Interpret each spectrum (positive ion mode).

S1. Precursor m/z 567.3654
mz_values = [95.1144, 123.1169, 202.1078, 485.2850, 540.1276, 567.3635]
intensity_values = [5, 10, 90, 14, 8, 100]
ion = ["", "C9H15+", "C9H16NO4+", "C24H41N2O8+", "", "C30H51N2O8+ precursor"]
Ion C30H51N2O8+, likely [M+H]+ of C30H50N2O8; structure open. This scan alone may not settle the call. Observed at 126 s.

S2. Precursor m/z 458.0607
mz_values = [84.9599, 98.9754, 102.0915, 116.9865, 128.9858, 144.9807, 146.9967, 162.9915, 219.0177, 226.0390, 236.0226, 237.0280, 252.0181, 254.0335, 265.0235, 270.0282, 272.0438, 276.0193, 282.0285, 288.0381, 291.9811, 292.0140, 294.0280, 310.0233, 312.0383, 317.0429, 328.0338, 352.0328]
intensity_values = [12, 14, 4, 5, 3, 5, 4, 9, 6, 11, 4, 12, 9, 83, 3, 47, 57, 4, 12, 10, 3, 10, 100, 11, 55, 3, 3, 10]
Mass differences fit C6H8O6 to 282.0285. Tentative formulas, best first: C12H21NNaO14S+ (score 0.10, explains 100%). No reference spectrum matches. Observed at 122 s.

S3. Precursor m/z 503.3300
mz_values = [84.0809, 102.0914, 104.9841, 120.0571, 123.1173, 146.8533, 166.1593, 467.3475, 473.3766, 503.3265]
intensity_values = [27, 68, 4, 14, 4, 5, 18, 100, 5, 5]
Low-mass fragments fit 166.1593 C11H20N+, 84.0809 C5H10N+. Possible markers: 84.0809 (lysine or pipecolate immonium). No formula scored well. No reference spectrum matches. Observed at 118 s.

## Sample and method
Instrument: Q-Exactive
Study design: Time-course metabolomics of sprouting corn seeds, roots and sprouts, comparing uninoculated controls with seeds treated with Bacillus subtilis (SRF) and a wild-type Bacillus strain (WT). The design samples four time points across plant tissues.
Sample: run type: blank
Data set: Corn Time Laps II
